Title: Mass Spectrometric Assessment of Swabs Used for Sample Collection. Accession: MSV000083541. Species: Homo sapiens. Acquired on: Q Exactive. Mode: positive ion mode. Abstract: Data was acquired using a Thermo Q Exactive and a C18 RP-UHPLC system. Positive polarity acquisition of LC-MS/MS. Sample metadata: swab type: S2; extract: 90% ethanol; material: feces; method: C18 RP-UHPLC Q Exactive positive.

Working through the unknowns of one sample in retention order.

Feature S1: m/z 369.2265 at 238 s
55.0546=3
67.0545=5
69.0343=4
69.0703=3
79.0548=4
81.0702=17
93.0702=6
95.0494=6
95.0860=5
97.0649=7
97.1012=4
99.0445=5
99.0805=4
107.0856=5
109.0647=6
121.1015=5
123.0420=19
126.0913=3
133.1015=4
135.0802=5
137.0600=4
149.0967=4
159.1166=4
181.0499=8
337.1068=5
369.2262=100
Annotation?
Best ion formula, uncertain: C20H33O6+. Another ion of the same compound would help confirm this. (p = 0.81).
Peak assignments: 369.2262 C20H33O6+ precursor | 181.0499 C9H9O4+ (C11H24O2 lost) | 159.1166 C12H15+ | 149.0967 C10H13O+ | 137.0600 C8H9O2+ | 135.0802 C9H11O+ | 133.1015 C10H13+ | 121.1015 C9H13+ | 109.0647 C7H9O+ | 107.0856 C8H11+ | 99.0805 C6H11O+ | 99.0445 C5H7O2+ | 97.1012 C7H13+ | 97.0649 C6H9O+ | 95.0860 C7H11+ | 95.0494 C6H7O+ | 93.0702 C7H9+ | 81.0702 C6H9+ | 79.0548 C6H7+ | 69.0703 C5H9+ | 69.0343 C4H5O+ | 67.0545 C5H7+ | 55.0546 C4H7+

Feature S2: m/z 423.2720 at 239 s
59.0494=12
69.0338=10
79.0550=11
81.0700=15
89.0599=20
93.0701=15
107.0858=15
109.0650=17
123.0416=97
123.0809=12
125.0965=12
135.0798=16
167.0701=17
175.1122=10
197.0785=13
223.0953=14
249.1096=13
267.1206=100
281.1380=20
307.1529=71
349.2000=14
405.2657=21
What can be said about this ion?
Small ions: 125.0965 C8H13O+, 123.0809 C8H11O+, 109.0650 C7H9O+, 107.0858 C8H11+, 93.0701 C7H9+, 89.0599 C4H9O2+, 81.0700 C6H9+, 79.0550 C6H7+, 69.0338 C4H5O+, 59.0494 C3H7O+.

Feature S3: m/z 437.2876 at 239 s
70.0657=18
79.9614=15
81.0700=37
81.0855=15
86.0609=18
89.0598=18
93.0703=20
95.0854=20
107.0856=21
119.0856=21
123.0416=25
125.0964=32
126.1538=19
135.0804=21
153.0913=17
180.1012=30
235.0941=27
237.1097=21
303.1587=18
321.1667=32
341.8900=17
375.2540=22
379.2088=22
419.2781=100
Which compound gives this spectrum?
Neutral losses: H2O to 419.2781. Small ions: 125.0964 C8H13O+, 119.0856 C9H11+, 107.0856 C8H11+, 95.0854 C7H11+, 93.0703 C7H9+, 89.0598 C4H9O2+, 86.0609 C4H8NO+, 81.0700 C6H9+, 70.0657 C4H8N+.

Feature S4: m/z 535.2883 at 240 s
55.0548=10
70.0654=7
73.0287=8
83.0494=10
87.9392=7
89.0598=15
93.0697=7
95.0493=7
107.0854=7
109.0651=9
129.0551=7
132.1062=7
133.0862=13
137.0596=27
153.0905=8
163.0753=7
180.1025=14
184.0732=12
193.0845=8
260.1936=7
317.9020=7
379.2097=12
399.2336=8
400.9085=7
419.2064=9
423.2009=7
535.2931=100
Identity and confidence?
Small ions: 133.0862 C6H13O3+, 129.0551 C6H9O3+, 109.0651 C7H9O+, 107.0854 C8H11+, 95.0493 C6H7O+, 93.0697 C7H9+, 89.0598 C4H9O2+, 83.0494 C5H7O+, 73.0287 C3H5O2+, 70.0654 C4H8N+, 55.0548 C4H7+.

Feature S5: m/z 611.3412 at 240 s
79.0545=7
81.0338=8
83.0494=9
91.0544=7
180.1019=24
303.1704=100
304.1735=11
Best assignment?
Best ion formula, uncertain: C33H47N4O7+. This scan alone may not settle the call. (p = 0.79).
Peak assignments: 303.1704 C17H23N2O3+ | 180.1019 C10H14NO2+ | 91.0544 C7H7+ | 83.0494 C5H7O+ | 81.0338 C5H5O+ | 79.0545 C6H7+

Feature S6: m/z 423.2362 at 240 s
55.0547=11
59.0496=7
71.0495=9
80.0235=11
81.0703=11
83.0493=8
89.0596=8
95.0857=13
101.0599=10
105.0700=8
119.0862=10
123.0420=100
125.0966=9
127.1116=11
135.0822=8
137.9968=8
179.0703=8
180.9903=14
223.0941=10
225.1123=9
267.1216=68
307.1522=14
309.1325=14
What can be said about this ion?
Small ions: 125.0966 C8H13O+, 119.0862 C9H11+, 105.0700 C8H9+, 101.0599 C5H9O2+, 95.0857 C7H11+, 89.0596 C4H9O2+, 83.0493 C5H7O+, 81.0703 C6H9+, 71.0495 C4H7O+, 59.0496 C3H7O+, 55.0547 C4H7+. Formula candidates: C21H36NaO7+ (96% of fragment height).

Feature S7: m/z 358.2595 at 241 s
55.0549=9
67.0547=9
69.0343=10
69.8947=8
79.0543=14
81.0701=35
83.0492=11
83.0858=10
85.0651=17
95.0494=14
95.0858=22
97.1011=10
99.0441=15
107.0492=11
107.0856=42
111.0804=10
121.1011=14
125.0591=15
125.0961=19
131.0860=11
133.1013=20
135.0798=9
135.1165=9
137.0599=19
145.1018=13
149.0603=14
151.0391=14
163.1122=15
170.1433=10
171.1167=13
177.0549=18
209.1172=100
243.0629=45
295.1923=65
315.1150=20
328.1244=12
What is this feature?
Small ions: 145.1018 C11H13+, 135.1165 C10H15+, 133.1013 C10H13+, 131.0860 C10H11+, 121.1011 C9H13+, 107.0856 C8H11+, 107.0492 C7H7O+, 99.0441 C5H7O2+, 97.1011 C7H13+, 95.0858 C7H11+, 95.0494 C6H7O+, 85.0651 C5H9O+, 83.0858 C6H11+, 83.0492 C5H7O+, 81.0701 C6H9+, 79.0543 C6H7+, 69.0343 C4H5O+, 67.0547 C5H7+, 55.0549 C4H7+.

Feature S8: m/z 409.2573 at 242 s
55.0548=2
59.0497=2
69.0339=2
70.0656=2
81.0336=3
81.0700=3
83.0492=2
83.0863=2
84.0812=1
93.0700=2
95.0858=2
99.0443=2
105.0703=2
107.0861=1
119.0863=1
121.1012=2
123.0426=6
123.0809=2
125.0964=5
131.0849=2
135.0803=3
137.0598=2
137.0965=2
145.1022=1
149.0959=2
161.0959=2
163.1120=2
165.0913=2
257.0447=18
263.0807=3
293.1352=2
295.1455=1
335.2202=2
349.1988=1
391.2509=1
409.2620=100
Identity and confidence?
Small ions: 163.1120 C11H15O+, 137.0965 C9H13O+, 125.0964 C8H13O+, 123.0809 C8H11O+, 121.1012 C9H13+, 119.0863 C9H11+, 107.0861 C8H11+, 105.0703 C8H9+, 99.0443 C5H7O2+, 95.0858 C7H11+, 93.0700 C7H9+, 84.0812 C5H10N+, 83.0863 C6H11+, 83.0492 C5H7O+, 81.0700 C6H9+, 81.0336 C5H5O+, 70.0656 C4H8N+, 69.0339 C4H5O+, 59.0497 C3H7O+, 55.0548 C4H7+.

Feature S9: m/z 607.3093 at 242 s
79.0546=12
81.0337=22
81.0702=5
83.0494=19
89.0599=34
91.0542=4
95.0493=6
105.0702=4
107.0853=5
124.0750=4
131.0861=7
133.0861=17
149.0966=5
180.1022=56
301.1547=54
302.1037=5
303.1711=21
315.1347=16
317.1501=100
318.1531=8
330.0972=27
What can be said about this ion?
Best ion formula, uncertain: C33H43N4O7+. This scan alone may not settle the call. (p = 0.69).
Peak assignments: 330.0972 C17H16NO6+ | 317.1501 C17H21N2O4+ | 315.1347 C17H19N2O4+ | 303.1711 C17H23N2O3+ | 302.1037 C16H16NO5+ | 301.1547 C17H21N2O3+ | 180.1022 C10H14NO2+ | 149.0966 C10H13O+ | 131.0861 C10H11+ | 124.0750 C7H10NO+ | 107.0853 C8H11+ | 105.0702 C8H9+ | 95.0493 C6H7O+ | 91.0542 C7H7+ | 83.0494 C5H7O+ | 81.0702 C6H9+ | 81.0337 C5H5O+ | 79.0546 C6H7+

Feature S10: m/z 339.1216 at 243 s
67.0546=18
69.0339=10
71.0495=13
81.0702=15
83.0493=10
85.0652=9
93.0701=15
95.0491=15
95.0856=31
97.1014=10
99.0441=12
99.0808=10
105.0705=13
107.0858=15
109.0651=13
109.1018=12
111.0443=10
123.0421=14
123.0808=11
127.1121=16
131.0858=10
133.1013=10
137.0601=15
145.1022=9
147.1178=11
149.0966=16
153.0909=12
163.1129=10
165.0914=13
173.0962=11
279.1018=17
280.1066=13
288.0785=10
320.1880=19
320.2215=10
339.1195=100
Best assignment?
Best ion formula, uncertain: C20H19O5+. This scan alone may not settle the call. (p = 0.83).
Peak assignments: 339.1195 C20H19O5+ precursor | 288.0785 C19H12O3+• | 279.1018 C18H15O3+ (C2H4O2 lost) | 173.0962 C12H13O+ (C8H6O4 lost) | 165.0914 C10H13O2+ (C10H6O3 lost) | 153.0909 C9H13O2+ (C11H6O3 lost) | 149.0966 C10H13O+ (C10H6O4 lost) | 145.1022 C11H13+ (C9H6O5 lost) | 137.0601 C8H9O2+ | 133.1013 C10H13+ | 131.0858 C10H11+ | 123.0808 C8H11O+ | 111.0443 C6H7O2+ | 109.1018 C8H13+ | 109.0651 C7H9O+ | 107.0858 C8H11+ | 105.0705 C8H9+ | 99.0808 C6H11O+ | 99.0441 C5H7O2+ | 95.0856 C7H11+ | 95.0491 C6H7O+ | 93.0701 C7H9+ | 85.0652 C5H9O+ | 83.0493 C5H7O+ | 81.0702 C6H9+ | 71.0495 C4H7O+ | 69.0339 C4H5O+ | 67.0546 C5H7+

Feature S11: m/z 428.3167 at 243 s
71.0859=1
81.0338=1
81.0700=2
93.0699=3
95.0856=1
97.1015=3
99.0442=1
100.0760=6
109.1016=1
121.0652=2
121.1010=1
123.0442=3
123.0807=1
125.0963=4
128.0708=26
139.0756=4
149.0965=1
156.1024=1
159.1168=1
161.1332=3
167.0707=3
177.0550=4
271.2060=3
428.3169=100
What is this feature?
Best ion formula, uncertain: C27H42NO3+. This scan alone may not settle the call. (p = 0.72).
Peak assignments: 428.3169 C27H42NO3+ precursor | 271.2060 C19H27O+ (C8H15NO2 lost) | 177.0550 C10H9O3+ | 167.0707 C9H11O3+ | 161.1332 C12H17+ | 159.1168 C12H15+ | 156.1024 C8H14NO2+ | 149.0965 C10H13O+ | 139.0756 C8H11O2+ | 128.0708 C6H10NO2+ | 125.0963 C8H13O+ | 123.0807 C8H11O+ | 123.0442 C7H7O2+ | 121.1010 C9H13+ | 121.0652 C8H9O+ | 109.1016 C8H13+ | 100.0760 C5H10NO+ | 99.0442 C5H7O2+ | 97.1015 C7H13+ | 95.0856 C7H11+ | 93.0699 C7H9+ | 81.0700 C6H9+ | 81.0338 C5H5O+ | 71.0859 C5H11+

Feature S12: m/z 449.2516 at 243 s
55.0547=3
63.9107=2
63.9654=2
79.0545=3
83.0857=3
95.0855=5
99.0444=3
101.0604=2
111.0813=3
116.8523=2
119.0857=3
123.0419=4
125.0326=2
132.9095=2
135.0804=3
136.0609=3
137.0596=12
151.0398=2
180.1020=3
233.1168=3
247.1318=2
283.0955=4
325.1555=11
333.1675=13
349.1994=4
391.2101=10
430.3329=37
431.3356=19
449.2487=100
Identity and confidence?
Small ions: 119.0857 C9H11+, 111.0813 C7H11O+, 101.0604 C5H9O2+, 99.0444 C5H7O2+, 95.0855 C7H11+, 83.0857 C6H11+, 79.0545 C6H7+, 55.0547 C4H7+.

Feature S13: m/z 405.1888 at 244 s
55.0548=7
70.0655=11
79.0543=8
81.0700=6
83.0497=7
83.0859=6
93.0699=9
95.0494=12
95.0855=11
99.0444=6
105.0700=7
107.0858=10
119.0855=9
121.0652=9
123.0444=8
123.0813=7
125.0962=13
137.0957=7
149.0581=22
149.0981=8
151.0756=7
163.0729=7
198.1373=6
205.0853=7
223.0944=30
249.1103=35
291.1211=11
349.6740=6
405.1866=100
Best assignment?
Small ions: 125.0962 C8H13O+, 123.0813 C8H11O+, 123.0444 C7H7O2+, 121.0652 C8H9O+, 119.0855 C9H11+, 107.0858 C8H11+, 105.0700 C8H9+, 99.0444 C5H7O2+, 95.0855 C7H11+, 95.0494 C6H7O+, 93.0699 C7H9+, 83.0859 C6H11+, 83.0497 C5H7O+, 81.0700 C6H9+, 79.0543 C6H7+, 70.0655 C4H8N+, 55.0548 C4H7+.

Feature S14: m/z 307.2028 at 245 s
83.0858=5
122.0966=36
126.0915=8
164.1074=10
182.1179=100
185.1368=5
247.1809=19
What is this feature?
Best ion formula, uncertain: C17H27N2O3+. (p = 0.51).
Peak assignments: 247.1809 C15H23N2O+ (C2H4O2 lost) | 182.1179 C10H16NO2+ (C7H11NO lost) | 164.1074 C10H14NO+ (C7H13NO2 lost) | 126.0915 C7H12NO+ (C10H15NO2 lost) | 122.0966 C8H12N+ (C9H15NO3 lost) | 83.0858 C6H11+

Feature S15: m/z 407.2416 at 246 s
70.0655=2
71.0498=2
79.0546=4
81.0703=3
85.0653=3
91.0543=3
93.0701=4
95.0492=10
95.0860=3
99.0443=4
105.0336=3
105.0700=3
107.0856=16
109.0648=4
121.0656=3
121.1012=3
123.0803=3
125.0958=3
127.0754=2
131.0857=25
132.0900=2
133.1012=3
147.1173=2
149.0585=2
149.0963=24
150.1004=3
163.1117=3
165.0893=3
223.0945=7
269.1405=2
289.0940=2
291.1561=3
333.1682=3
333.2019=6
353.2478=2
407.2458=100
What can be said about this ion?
Best ion formula, uncertain: C23H35O6+. This scan alone may not settle the call. (p = 0.60).
Peak assignments: 407.2458 C23H35O6+ precursor | 163.1117 C11H15O+ | 149.0963 C10H13O+ | 147.1173 C11H15+ | 133.1012 C10H13+ | 131.0857 C10H11+ | 127.0754 C7H11O2+ | 125.0958 C8H13O+ | 123.0803 C8H11O+ | 121.1012 C9H13+ | 121.0656 C8H9O+ | 109.0648 C7H9O+ | 107.0856 C8H11+ | 105.0700 C8H9+ | 105.0336 C7H5O+ | 99.0443 C5H7O2+ | 95.0860 C7H11+ | 95.0492 C6H7O+ | 93.0701 C7H9+ | 91.0543 C7H7+ | 85.0653 C5H9O+ | 81.0703 C6H9+ | 79.0546 C6H7+ | 71.0498 C4H7O+

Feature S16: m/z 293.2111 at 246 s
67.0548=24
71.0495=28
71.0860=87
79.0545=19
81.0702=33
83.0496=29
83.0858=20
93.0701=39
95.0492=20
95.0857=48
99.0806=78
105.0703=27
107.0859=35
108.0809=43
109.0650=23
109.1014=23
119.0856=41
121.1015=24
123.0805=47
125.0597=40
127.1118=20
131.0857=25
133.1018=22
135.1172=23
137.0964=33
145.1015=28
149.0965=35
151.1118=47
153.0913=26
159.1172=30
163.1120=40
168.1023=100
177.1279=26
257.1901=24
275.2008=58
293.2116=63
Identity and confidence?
Ion formula C18H29O3+; adduct and structure open. (p = 1.00).
Peak assignments: 293.2116 C18H29O3+ precursor | 275.2008 C18H27O2+ (H2O lost) | 257.1901 C18H25O+ (2 H2O lost) | 177.1279 C12H17O+ (C6H12O2 lost) | 163.1120 C11H15O+ (C7H14O2 lost) | 159.1172 C12H15+ (C6H14O3 lost) | 153.0913 C9H13O2+ (C9H16O lost) | 151.1118 C10H15O+ (C8H14O2 lost) | 149.0965 C10H13O+ (C8H16O2 lost) | 145.1015 C11H13+ (C7H16O3 lost) | 137.0964 C9H13O+ (C9H16O2 lost) | 135.1172 C10H15+ (C8H14O3 lost) | 133.1018 C10H13+ (C8H16O3 lost) | 131.0857 C10H11+ (C8H18O3 lost) | 127.1118 C8H15O+ (C10H14O2 lost) | 125.0597 C7H9O2+ (C11H20O lost) | 123.0805 C8H11O+ (C10H18O2 lost) | 121.1015 C9H13+ (C9H16O3 lost) | 119.0856 C9H11+ (C9H18O3 lost) | 109.1014 C8H13+ (C10H16O3 lost) | 109.0650 C7H9O+ (C11H20O2 lost) | 107.0859 C8H11+ (C10H18O3 lost) | 105.0703 C8H9+ (C10H20O3 lost) | 99.0806 C6H11O+ (C12H18O2 lost) | 95.0857 C7H11+ (C11H18O3 lost) | 95.0492 C6H7O+ (C12H22O2 lost) | 93.0701 C7H9+ | 83.0858 C6H11+ | 83.0496 C5H7O+ | 81.0702 C6H9+ | 79.0545 C6H7+ | 71.0860 C5H11+ | 71.0495 C4H7O+ | 67.0548 C5H7+
